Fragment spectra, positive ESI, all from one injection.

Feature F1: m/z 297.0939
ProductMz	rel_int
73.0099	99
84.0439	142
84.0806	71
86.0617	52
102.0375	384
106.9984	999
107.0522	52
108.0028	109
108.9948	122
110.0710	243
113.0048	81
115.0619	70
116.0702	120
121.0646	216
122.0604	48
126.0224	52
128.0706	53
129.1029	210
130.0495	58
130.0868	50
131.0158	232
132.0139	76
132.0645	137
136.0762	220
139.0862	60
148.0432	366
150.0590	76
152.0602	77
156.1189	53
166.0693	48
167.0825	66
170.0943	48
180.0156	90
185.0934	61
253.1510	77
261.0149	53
Fragment formulas: 148.0432 C5H10NO2S+, 106.9984 C3H7S2+, 102.0375 C4H8NS+. [M+H]+ of C10H20N2O4S2, probably Penicillamine disulfide, CC(C)(SSC(C)(C)C(N)C(=O)O)C(N)C(=O)O. Class: Carboxylic acids and derivatives. Eluted at 0.3 min.
Possible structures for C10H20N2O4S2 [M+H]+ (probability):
  Penicillamine disulfide, CC(C)(SSC(C)(C)C(N)C(=O)O)C(N)C(=O)O (82%)
  none of these (18%)

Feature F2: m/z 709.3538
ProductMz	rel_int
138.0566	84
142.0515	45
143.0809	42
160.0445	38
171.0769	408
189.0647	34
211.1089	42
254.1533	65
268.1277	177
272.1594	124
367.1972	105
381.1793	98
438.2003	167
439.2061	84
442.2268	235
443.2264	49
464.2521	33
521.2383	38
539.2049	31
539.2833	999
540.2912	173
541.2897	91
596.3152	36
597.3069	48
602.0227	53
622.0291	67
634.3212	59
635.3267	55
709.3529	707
Best ion formula, uncertain: C31H49N8O11+. Eluted at 2.5 min.

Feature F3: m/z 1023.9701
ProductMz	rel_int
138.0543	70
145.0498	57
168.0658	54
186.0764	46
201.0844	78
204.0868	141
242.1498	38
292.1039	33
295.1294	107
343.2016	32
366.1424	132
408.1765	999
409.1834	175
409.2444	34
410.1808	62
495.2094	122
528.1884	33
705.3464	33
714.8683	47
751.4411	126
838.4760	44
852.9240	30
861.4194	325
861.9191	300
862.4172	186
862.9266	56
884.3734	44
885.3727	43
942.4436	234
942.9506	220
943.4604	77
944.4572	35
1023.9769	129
Losses from the precursor: C6H10O5 to 861.9191. Fragments with one fitting formula: 168.0658 C8H10NO3+, 145.0498 C6H9O4+. Eluted at 2.8 min.

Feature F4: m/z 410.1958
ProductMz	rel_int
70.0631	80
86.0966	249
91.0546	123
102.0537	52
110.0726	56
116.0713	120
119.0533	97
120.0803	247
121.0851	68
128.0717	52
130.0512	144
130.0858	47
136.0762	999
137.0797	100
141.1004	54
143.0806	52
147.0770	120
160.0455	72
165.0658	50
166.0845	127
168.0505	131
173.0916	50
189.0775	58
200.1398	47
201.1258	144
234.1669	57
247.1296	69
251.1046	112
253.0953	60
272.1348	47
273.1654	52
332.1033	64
Fragments with one fitting formula: 147.0770 C5H11N2O3+, 136.0762 C8H10NO+, 116.0713 C5H10NO2+, 91.0546 C7H7+, 86.0966 C5H12N+. Often a marker: 136.0762 (tyrosine immonium), 86.0966 (leucine or isoleucine immonium); isomers are possible. Eluted at 2.8 min.

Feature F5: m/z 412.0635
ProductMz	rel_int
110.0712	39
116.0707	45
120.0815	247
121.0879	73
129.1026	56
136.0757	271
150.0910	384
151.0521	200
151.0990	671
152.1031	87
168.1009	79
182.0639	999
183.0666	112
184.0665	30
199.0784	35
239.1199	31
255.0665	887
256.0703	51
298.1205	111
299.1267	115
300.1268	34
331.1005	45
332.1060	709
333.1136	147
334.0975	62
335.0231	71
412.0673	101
C16H18N3O6S2+; most likely C16H17N3O6S2 as [M+H]+. No structure assigned. Eluted at 3.1 min.

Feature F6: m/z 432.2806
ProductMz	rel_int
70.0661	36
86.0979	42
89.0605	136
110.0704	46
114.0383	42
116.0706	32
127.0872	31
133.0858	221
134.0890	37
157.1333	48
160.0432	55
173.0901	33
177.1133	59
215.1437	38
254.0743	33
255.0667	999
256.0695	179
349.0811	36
Best ion formula, uncertain: C18H42NO10+. This spectrum alone may not be enough to confirm it. Some main peaks are unassigned, so the spectrum may be mixed. Eluted at 3.1 min.

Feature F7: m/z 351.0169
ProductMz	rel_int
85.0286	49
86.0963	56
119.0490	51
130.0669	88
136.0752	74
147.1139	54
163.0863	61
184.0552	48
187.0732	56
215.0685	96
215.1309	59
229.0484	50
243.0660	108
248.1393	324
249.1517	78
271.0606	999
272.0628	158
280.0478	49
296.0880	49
Best ion formula, uncertain: C15H11O8S+. Eluted at 3.2 min.
Possible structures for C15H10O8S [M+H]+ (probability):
  Genistein 7-sulfate, O=c1c(-c2ccc(O)cc2)coc2cc(OS(=O)(=O)O)cc(O)c12 (10%)
  O=c1cc(-c2ccc(O)c(OS(=O)(=O)O)c2)oc2cc(O)ccc12 (6%)
  none of these (84%)

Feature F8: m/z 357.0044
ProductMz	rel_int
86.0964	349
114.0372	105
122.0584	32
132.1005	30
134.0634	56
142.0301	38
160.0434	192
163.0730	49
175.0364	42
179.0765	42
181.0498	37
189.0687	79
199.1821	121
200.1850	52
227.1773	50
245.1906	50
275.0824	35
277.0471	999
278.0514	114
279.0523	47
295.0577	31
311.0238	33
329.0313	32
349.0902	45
Losses from the precursor: SO3 to 277.0471. Fragments with one fitting formula: 86.0964 C5H12N+. Often a marker: 86.0964 (leucine or isoleucine immonium); isomers are possible. Eluted at 3.5 min.

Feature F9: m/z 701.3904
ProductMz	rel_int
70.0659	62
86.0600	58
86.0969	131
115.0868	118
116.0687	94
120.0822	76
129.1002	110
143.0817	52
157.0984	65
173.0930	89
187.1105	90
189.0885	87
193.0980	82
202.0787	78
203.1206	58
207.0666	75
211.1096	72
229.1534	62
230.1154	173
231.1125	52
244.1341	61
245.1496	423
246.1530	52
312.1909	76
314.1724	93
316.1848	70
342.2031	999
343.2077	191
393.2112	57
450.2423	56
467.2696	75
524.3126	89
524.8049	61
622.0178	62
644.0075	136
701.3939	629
Tentative formulas, best first: C38H52F3N4O5+ (score 0.20, explains 82%). Fragments with one fitting formula: 143.0817 C6H11N2O2+, 115.0868 C5H11N2O+, 86.0969 C5H12N+, 86.0600 C4H8NO+. Eluted at 3.7 min.

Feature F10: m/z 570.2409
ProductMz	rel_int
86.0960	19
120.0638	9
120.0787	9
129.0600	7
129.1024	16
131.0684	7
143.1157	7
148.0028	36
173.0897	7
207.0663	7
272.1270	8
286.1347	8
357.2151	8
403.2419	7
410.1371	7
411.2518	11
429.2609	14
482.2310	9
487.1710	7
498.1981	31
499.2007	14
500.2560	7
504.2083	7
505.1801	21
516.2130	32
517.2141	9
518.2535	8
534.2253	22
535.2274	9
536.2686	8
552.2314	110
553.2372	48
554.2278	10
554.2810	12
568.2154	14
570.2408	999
Losses from the precursor: H2O to 552.2314. Fragments with one fitting formula: 129.1024 C6H13N2O+, 86.0960 C5H12N+. Often a marker: 86.0960 (leucine or isoleucine immonium); isomers are possible. Eluted at 3.7 min.

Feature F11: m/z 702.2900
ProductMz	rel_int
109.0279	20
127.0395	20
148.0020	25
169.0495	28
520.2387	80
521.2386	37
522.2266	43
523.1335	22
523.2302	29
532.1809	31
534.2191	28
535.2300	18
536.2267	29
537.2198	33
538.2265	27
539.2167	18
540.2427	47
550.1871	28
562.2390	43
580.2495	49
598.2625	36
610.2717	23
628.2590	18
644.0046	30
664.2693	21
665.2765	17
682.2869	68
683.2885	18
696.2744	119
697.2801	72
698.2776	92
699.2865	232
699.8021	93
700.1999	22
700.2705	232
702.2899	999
Losses from the precursor: C6H12O6 to 522.2266. Fragments with one fitting formula: 127.0395 C6H7O3+. Eluted at 4.3 min.

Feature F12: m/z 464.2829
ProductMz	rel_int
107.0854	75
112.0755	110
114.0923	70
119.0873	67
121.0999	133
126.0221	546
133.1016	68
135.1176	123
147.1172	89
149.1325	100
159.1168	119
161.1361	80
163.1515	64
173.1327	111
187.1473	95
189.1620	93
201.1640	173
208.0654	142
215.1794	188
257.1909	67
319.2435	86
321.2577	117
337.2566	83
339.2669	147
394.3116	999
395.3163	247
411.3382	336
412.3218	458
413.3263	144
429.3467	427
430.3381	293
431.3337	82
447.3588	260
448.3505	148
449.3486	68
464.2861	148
Best ion formula, uncertain: C26H42NO4S+. Eluted at 4.4 min.

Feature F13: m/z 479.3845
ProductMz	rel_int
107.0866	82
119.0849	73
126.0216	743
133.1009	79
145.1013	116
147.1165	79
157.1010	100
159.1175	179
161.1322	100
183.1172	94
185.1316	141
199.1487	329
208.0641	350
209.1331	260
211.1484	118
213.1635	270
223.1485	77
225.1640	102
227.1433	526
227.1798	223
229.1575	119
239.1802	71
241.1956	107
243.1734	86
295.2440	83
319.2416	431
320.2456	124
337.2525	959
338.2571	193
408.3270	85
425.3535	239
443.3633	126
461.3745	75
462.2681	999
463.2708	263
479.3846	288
Assigned ions: 227.1433 C16H19O+, 199.1487 C15H19+. Best ion formula, uncertain: C28H51N2O4+. Eluted at 4.5 min.

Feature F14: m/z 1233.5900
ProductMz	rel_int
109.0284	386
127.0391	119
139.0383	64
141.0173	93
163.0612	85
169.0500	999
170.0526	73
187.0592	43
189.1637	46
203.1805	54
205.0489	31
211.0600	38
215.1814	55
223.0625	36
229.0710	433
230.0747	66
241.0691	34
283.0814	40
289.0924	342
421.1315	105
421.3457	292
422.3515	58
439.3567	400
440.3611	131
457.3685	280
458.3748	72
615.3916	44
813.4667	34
C59H93O27+; most likely C59H92O27 as [M+H]+. No structure assigned. Class: Organooxygen compounds. Eluted at 4.8 min.
Possible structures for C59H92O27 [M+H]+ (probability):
  CC(=O)OCC1OC(OC2C(O)COC(OC3C(O)C(C)(C)CC4C5=CCC6C7(C)CCC(OC8OC(C(=O)O)C(O)C(O)C8OC8OC(CO)C(O)C(O)C8O)C(C)(CO)C7CCC6(C)C5(C)CCC43C)C2O)C(O)C(OC(C)=O)C1OC(C)=O (in silico) (12%)
  CC(=O)OCC1OC(OC2C(O)COC(OC3C(O)C(C)(C)CC4C5=CCC6C7(C)CCC(OC8OC(C(=O)O)C(O)C(O)C8OC8OC(CO)C(O)C(O)C8O)C(C)(CO)C7CCC6(C)C5(C)CCC43C)C2O)C(OC(C)=O)C(OC(C)=O)C1O (in silico) (5%)
  none of these (83%)

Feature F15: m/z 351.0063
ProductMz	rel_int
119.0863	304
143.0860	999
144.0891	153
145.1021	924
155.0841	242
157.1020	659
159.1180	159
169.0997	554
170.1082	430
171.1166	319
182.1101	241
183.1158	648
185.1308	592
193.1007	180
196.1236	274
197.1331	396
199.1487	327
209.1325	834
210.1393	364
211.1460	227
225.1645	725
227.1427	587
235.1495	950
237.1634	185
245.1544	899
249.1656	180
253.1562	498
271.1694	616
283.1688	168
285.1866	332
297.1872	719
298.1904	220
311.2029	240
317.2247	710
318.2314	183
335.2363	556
Fragments with one fitting formula: 143.0860 C11H11+. Eluted at 4.9 min.

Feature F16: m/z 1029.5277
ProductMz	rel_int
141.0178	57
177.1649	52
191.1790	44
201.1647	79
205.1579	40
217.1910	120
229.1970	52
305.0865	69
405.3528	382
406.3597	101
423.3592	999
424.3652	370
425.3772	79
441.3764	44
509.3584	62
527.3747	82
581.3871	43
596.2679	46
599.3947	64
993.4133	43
Best ion formula, uncertain: C51H81O21+. This spectrum alone may not be enough to confirm it. Eluted at 5.2 min.

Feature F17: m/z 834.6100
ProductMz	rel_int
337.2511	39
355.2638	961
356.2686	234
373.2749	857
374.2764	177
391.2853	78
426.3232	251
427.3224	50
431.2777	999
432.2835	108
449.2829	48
Ion formula C48H84NO10+; adduct and structure open. Class: Steroids and steroid derivatives. Eluted at 5.3 min.

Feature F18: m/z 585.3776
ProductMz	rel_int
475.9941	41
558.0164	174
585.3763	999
Ion formula C33H54NaO7+; adduct and structure open. This ion alone may not settle the call. Eluted at 7.5 min.

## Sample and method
Organism or sample type: Acinonyx jubatus
Mass spectrometer: maXis
Treatment: beef-only diet
Material: feces
Extract: 50% methanol
Method: C18 UHPLC, maXis Q-TOF, positive mode
Data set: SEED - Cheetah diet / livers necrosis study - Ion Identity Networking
